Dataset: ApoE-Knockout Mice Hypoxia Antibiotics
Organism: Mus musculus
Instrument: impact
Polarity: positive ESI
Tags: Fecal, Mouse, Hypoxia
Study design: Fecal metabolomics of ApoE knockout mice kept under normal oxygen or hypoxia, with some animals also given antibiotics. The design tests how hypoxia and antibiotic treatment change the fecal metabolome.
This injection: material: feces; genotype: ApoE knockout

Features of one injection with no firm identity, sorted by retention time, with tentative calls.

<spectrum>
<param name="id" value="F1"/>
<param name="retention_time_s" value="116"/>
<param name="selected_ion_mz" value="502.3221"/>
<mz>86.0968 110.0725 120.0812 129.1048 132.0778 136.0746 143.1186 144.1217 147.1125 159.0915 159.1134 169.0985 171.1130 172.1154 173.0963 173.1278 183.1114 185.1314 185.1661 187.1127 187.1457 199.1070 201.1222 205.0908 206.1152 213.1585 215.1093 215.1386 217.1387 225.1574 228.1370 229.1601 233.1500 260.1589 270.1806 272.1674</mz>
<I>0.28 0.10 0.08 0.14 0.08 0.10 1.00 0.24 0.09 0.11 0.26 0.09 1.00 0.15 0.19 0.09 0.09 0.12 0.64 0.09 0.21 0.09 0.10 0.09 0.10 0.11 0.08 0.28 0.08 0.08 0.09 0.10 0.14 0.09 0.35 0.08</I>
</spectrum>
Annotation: C23H44N5O7+; most likely C23H43N5O7 as [M+H]+. No structure assigned.
Peak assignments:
86.0968 = C5H12N+
110.0725 = C5H8N3+
120.0812 = C8H10N+
132.0778 = C4H10N3O2+
143.1186 = C7H15N2O+
147.1125 = C6H15N2O2+
159.0915 = C10H11N2+
159.1134 = C7H15N2O2+
169.0985 = C8H13N2O2+
171.1130 = C8H15N2O2+
173.0963 = C12H13O+
185.1314 = C14H17+
185.1661 = C10H21N2O+
187.1127 = C13H15O+
187.1457 = C9H19N2O2+
206.1152 = C7H16N3O4+
215.1093 = C14H15O2+
215.1386 = C10H19N2O3+
225.1574 = C7H21N4O4+
229.1601 = C16H21O+
233.1500 = C10H21N2O4+
260.1589 = C11H22N3O4+
272.1674 = C17H22NO2+

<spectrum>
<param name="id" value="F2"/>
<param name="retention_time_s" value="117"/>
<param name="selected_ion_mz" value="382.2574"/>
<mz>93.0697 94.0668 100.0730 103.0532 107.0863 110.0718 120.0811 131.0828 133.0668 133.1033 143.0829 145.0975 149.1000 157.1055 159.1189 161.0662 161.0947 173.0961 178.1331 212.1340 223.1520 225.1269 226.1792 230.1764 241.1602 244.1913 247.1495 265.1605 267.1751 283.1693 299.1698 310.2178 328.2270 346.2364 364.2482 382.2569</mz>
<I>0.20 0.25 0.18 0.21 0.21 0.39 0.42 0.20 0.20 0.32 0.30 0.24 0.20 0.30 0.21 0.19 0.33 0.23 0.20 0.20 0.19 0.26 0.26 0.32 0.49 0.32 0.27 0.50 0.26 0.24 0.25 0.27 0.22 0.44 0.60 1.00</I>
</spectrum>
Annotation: Ion formula probably C21H36NO5+.
Peak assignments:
93.0697 = C7H9+
94.0668 = C6H8N+
103.0532 = C8H7+
107.0863 = C8H11+
120.0811 = C8H10N+
133.0668 = C9H9O+
159.1189 = C12H15+
173.0961 = C12H13O+
226.1792 = C13H24NO2+
230.1764 = C12H24NO3+
244.1913 = C13H26NO3+
265.1605 = C19H21O+
267.1751 = C19H23O+
283.1693 = C19H23O2+
310.2178 = C21H28NO+
328.2270 = C21H30NO2+
346.2364 = C21H32NO3+
364.2482 = C21H34NO4+
382.2569 = C21H36NO5+ (precursor)

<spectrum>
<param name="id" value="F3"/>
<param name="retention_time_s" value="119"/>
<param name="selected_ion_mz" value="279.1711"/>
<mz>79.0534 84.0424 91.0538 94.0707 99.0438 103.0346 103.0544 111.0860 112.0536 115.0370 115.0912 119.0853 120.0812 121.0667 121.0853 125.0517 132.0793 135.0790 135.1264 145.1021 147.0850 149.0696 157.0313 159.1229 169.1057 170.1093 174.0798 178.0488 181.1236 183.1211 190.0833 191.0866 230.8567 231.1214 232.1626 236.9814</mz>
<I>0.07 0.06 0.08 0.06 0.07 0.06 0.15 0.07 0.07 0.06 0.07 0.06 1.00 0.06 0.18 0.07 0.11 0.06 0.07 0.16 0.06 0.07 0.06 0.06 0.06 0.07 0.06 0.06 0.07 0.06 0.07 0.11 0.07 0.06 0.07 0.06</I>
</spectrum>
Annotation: C15H23N2O3+; most likely C15H22N2O3 as [M+H]+. No structure assigned. Class: Carboxylic acids and derivatives.
Peak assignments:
79.0534 = C6H7+
91.0538 = C7H7+
99.0438 = C5H7O2+
103.0544 = C8H7+
119.0853 = C9H11+
120.0812 = C8H10N+
121.0667 = C8H9O+
145.1021 = C11H13+
178.0488 = C9H8NO3+
181.1236 = C11H17O2+

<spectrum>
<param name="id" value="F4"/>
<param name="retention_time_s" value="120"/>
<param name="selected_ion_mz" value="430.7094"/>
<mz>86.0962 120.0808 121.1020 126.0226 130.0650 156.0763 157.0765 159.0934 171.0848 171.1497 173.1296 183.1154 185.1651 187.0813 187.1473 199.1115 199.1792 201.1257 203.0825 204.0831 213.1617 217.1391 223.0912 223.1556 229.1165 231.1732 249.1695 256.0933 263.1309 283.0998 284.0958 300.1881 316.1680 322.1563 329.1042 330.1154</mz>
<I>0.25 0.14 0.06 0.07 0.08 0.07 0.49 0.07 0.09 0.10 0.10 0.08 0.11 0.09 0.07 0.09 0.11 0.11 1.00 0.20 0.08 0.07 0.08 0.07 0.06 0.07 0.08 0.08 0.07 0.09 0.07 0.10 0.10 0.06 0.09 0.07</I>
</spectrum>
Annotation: By mass alone: 121.1020 C9H13+, 86.0962 C5H12N+. No formula scored well. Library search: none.

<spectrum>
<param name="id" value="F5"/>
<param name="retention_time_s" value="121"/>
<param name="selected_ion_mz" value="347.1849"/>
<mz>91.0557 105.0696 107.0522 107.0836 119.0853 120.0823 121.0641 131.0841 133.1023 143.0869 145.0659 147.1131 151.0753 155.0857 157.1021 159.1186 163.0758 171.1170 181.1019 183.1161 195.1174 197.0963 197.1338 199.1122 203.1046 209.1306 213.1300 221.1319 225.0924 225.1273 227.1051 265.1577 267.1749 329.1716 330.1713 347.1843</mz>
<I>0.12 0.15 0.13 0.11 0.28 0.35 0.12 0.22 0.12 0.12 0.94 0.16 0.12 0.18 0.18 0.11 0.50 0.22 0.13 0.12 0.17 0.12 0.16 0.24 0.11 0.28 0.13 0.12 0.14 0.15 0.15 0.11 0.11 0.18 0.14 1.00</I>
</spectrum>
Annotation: By mass alone: 157.1021 C12H13+, 133.1023 C10H13+. No formula scored well. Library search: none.

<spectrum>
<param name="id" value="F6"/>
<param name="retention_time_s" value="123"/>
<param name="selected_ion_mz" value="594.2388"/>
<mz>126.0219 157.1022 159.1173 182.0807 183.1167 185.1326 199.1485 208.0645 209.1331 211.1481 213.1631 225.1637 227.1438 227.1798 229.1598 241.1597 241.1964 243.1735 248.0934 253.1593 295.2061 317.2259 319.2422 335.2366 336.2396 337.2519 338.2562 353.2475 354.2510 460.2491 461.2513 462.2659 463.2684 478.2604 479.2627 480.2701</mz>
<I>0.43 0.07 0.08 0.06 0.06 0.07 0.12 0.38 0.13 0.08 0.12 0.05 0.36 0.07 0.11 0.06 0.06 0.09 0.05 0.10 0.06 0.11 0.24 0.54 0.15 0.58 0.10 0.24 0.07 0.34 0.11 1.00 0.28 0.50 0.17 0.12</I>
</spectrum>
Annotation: Ion formula probably C26H44NO10S2+. Class: Steroids and steroid derivatives.
Peak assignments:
126.0219 = C2H8NO3S+
157.1022 = C12H13+
159.1173 = C12H15+
182.0807 = C9H12NO3+
183.1167 = C14H15+
185.1326 = C14H17+
199.1485 = C15H19+
208.0645 = C7H14NO4S+
209.1331 = C16H17+
211.1481 = C16H19+
213.1631 = C16H21+
225.1637 = C17H21+
227.1438 = C16H19O+
227.1798 = C17H23+
229.1598 = C16H21O+
241.1597 = C17H21O+
241.1964 = C18H25+
243.1735 = C17H23O+
253.1593 = C18H21O+
295.2061 = C21H27O+
317.2259 = C24H29+
319.2422 = C24H31+
335.2366 = C24H31O+
337.2519 = C24H33O+
353.2475 = C24H33O2+
Chance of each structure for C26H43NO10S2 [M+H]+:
CC(CCC(=O)NCCS(=O)(=O)O)C1CCC2C3C(O)C=C4CC(OS(=O)(=O)O)CCC4(C)C3CC(O)C12C 30%
not listed 70%

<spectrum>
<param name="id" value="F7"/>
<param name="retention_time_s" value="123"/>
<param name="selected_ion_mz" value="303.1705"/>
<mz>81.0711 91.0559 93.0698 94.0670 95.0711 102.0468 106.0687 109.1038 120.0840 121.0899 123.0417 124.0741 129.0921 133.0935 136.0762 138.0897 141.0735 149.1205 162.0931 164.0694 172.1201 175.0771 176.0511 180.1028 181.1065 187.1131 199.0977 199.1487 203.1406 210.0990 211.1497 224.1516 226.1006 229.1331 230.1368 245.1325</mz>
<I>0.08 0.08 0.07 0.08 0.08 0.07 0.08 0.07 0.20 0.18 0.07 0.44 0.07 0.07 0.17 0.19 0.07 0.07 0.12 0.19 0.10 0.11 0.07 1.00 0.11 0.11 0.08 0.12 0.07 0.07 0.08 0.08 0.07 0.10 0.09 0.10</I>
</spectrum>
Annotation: C17H23N2O3+; most likely C17H22N2O3 as [M+H]+. No structure assigned. A better scan would help confirm this.
Peak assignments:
81.0711 = C6H9+
91.0559 = C7H7+
93.0698 = C7H9+
94.0670 = C6H8N+
129.0921 = C7H13O2+
136.0762 = C8H10NO+
162.0931 = C10H12NO+
164.0694 = C9H10NO2+
175.0771 = C11H11O2+
180.1028 = C10H14NO2+
187.1131 = C13H15O+
199.1487 = C15H19+
203.1406 = C9H19N2O3+
211.1497 = C16H19+
229.1331 = C14H17N2O+

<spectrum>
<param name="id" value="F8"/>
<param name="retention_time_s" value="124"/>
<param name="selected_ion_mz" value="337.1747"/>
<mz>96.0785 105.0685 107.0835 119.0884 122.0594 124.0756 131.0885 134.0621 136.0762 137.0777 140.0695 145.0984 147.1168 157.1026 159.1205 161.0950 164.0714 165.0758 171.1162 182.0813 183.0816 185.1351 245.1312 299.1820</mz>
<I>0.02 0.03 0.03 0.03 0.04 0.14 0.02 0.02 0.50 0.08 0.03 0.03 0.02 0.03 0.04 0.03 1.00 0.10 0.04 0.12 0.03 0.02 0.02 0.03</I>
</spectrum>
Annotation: Ion formula probably C17H25N2O5+.
Peak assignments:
122.0594 = C7H8NO+
124.0756 = C7H10NO+
136.0762 = C8H10NO+
164.0714 = C9H10NO2+
182.0813 = C9H12NO3+

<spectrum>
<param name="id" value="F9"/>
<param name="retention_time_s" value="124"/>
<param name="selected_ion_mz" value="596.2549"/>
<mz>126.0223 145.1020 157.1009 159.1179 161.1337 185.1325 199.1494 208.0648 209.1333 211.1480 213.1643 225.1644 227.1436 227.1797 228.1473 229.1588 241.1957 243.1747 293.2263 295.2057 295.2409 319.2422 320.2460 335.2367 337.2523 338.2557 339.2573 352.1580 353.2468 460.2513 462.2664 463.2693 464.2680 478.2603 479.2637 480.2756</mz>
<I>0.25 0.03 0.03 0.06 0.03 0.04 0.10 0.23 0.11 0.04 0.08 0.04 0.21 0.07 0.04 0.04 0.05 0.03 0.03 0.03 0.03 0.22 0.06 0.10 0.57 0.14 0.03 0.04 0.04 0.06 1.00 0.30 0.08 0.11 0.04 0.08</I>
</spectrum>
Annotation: [M+H]+ of C26H45NO10S2; a weak lead is 3-Sulfocholyltaurine, CC(CCC(=O)NCCS(=O)(=O)O)C1CCC2C3C(O)CC4CC(OS(=O)(=O)O)CCC4(C)C3CC(O)C12C or something close to it. Class: Steroids and steroid derivatives.
Peak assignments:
126.0223 = C2H8NO3S+
159.1179 = C12H15+
199.1494 = C15H19+
208.0648 = C7H14NO4S+
209.1333 = C16H17+
211.1480 = C16H19+
213.1643 = C16H21+
227.1436 = C16H19O+
227.1797 = C17H23+
229.1588 = C16H21O+
241.1957 = C18H25+
319.2422 = C24H31+
335.2367 = C24H31O+
337.2523 = C24H33O+
353.2468 = C24H33O2+
Chance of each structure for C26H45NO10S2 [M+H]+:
3-Sulfocholyltaurine, CC(CCC(=O)NCCS(=O)(=O)O)C1CCC2C3C(O)CC4CC(OS(=O)(=O)O)CCC4(C)C3CC(O)C12C 40%
CC(CCC(=O)NCCS(=O)(=O)O)C1CCC2C3C(OS(=O)(=O)O)CC4CC(O)CCC4(C)C3CC(O)C12C 13%
CC(CCC(=O)NCCS(=O)(=O)O)C1CCC2C3C(OS(=O)(=O)O)C(O)C4CC(O)CCC4(C)C3CCC12C 6%
not listed 41%

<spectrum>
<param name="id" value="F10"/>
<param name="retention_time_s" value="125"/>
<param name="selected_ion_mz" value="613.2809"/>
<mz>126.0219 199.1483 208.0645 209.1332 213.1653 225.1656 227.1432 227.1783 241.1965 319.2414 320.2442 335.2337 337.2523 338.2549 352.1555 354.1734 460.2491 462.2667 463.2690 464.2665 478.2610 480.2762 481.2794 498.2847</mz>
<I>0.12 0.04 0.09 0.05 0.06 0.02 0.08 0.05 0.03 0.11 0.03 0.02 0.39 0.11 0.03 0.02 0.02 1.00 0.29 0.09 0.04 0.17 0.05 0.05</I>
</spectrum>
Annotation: [M+NH4]+ of C26H45NO10S2; a weak lead is 3-Sulfocholyltaurine, CC(CCC(=O)NCCS(=O)(=O)O)C1CCC2C3C(O)CC4CC(OS(=O)(=O)O)CCC4(C)C3CC(O)C12C or something close to it. Class: Steroids and steroid derivatives.
Peak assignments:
126.0219 = C2H8NO3S+
208.0645 = C7H14NO4S+
213.1653 = C16H21+
227.1432 = C16H19O+
Chance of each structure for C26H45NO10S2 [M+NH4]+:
3-Sulfocholyltaurine, CC(CCC(=O)NCCS(=O)(=O)O)C1CCC2C3C(O)CC4CC(OS(=O)(=O)O)CCC4(C)C3CC(O)C12C 28%
CC(CCC(=O)NCCS(=O)(=O)O)C1CCC2C3C(OS(=O)(=O)O)CC4CC(O)CCC4(C)C3CC(O)C12C 14%
CC(CCC(=O)NCCS(=O)(=O)O)C1CCC2C3C(O)CC4CC(O)CCC4(C)C3CC(OS(=O)(=O)O)C12C (in silico) 3%
not listed 55%

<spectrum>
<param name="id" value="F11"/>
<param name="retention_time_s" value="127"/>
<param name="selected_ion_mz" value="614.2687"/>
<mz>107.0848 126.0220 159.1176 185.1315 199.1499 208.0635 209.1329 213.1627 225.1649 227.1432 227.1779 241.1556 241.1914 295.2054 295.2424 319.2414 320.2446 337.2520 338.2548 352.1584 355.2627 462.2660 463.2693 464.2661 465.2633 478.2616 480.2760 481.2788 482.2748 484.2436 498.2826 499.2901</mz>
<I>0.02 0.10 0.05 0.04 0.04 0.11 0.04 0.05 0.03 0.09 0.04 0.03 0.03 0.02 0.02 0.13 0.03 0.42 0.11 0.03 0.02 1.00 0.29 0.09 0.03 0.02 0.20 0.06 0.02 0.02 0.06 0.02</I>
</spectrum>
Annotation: Ion formula probably C26H48NO11S2+. Another ion of the same compound would help confirm this.
Peak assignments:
126.0220 = C2H8NO3S+
159.1176 = C12H15+
199.1499 = C15H19+
208.0635 = C7H14NO4S+
209.1329 = C16H17+
213.1627 = C16H21+
227.1432 = C16H19O+
227.1779 = C17H23+
319.2414 = C24H31+
337.2520 = C24H33O+

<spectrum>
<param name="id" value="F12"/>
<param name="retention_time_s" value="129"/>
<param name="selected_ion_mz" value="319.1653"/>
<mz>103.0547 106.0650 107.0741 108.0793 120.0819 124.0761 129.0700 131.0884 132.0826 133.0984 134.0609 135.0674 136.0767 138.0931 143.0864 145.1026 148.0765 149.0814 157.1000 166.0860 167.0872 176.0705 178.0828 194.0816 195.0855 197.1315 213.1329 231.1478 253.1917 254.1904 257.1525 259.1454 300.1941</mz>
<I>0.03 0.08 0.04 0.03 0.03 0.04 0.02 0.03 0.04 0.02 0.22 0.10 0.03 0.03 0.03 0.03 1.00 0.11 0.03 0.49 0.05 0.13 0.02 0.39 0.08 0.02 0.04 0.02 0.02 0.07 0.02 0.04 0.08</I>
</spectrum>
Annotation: C17H23N2O4+; most likely C17H22N2O4 as [M+H]+. No structure assigned.
Peak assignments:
106.0650 = C7H8N+
134.0609 = C8H8NO+
148.0765 = C9H10NO+
166.0860 = C9H12NO2+
176.0705 = C10H10NO2+
194.0816 = C10H12NO3+
259.1454 = C15H19N2O2+

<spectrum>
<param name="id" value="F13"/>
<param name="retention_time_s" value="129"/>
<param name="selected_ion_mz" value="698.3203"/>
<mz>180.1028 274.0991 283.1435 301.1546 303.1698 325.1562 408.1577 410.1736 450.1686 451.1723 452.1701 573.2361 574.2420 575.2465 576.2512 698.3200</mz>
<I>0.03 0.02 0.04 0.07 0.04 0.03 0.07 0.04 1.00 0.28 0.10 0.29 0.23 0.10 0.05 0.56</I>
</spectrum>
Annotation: C35H48N5O8S+; most likely C35H47N5O8S as [M+H]+. No structure assigned.
Peak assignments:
452.1701 = C25H26NO7+
698.3200 = C35H48N5O8S+ (precursor)
Chance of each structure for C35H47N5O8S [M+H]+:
C=CC1=C(C)C(Cc2[nH]c(Cc3[nH]c(CC4NC(=O)C(CC)=C4C)c(C)c3CCC(=O)O)c(CCC(=O)NCCS(=O)(=O)O)c2C)NC1=O (in silico) 15%
not listed 85%

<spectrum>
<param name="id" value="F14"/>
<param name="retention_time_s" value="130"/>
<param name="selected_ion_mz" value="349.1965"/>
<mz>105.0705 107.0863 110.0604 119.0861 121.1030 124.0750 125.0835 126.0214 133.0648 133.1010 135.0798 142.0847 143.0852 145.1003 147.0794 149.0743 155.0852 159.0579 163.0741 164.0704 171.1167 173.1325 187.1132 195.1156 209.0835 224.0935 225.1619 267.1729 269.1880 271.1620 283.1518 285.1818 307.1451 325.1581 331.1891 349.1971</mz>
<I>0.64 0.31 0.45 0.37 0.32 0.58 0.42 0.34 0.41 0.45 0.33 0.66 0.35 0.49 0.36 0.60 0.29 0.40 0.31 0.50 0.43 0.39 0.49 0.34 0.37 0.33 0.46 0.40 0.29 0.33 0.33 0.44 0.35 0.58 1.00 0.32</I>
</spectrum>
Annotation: Mass differences fit H2O to 331.1891, CH2O2 + H2O to 285.1818. By mass alone: 121.1030 C9H13+, 119.0861 C9H11+, 107.0863 C8H11+, 105.0705 C8H9+. No formula scored well. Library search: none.

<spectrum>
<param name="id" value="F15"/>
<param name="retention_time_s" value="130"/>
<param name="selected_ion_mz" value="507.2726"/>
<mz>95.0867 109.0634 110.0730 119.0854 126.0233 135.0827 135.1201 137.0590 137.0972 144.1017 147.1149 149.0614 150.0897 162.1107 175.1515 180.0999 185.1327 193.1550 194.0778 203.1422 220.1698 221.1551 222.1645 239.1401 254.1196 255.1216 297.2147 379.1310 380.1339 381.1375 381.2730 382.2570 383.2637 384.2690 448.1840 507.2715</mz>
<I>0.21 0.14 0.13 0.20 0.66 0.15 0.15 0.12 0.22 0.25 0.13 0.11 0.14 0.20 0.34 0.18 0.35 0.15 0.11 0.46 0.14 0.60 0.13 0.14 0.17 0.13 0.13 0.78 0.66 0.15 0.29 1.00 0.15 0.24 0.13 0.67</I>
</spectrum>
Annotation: Ion formula probably C23H43N2O8S+.
Peak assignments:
95.0867 = C7H11+
119.0854 = C9H11+
126.0233 = C2H8NO3S+
135.0827 = C6H15OS+
137.0590 = C8H9O2+
137.0972 = C9H13O+
144.1017 = C7H14NO2+
149.0614 = C9H9O2+
175.1515 = C10H23S+
185.1327 = C14H17+
193.1550 = C8H21N2O3+
203.1422 = C14H19O+
220.1698 = C14H22NO+
221.1551 = C14H21O2+
239.1401 = C12H19N2O3+
507.2715 = C23H43N2O8S+ (precursor)
Chance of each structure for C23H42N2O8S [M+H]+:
C[N+](C)(C)CC(CC(=O)[O-])OC(=O)CCCCCCCC=CCCCC(=O)NCCS(=O)(=O)O (in silico) 18%
not listed 82%

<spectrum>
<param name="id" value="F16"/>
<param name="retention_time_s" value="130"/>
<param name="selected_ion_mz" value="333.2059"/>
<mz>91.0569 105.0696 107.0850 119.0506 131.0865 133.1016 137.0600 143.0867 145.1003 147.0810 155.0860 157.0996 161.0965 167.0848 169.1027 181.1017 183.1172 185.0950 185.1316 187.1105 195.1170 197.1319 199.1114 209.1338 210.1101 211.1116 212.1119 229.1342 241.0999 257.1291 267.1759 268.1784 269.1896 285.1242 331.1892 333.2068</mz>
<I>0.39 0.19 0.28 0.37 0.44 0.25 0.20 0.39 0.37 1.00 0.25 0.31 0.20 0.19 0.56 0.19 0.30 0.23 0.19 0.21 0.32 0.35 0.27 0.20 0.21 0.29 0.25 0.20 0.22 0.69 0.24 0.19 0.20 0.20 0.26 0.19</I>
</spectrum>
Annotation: C20H29O4+; most likely C20H28O4 as [M+H]+. No structure assigned.
Peak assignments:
105.0696 = C8H9+
107.0850 = C8H11+
119.0506 = C8H7O+
131.0865 = C10H11+
133.1016 = C10H13+
137.0600 = C8H9O2+
143.0867 = C11H11+
145.1003 = C11H13+
147.0810 = C10H11O+
155.0860 = C12H11+
161.0965 = C11H13O+
167.0848 = C13H11+
169.1027 = C13H13+
181.1017 = C14H13+
183.1172 = C14H15+
185.0950 = C13H13O+
185.1316 = C14H17+
187.1105 = C13H15O+
197.1319 = C15H17+
199.1114 = C14H15O+
267.1759 = C19H23O+
269.1896 = C19H25O+
333.2068 = C20H29O4+ (precursor)
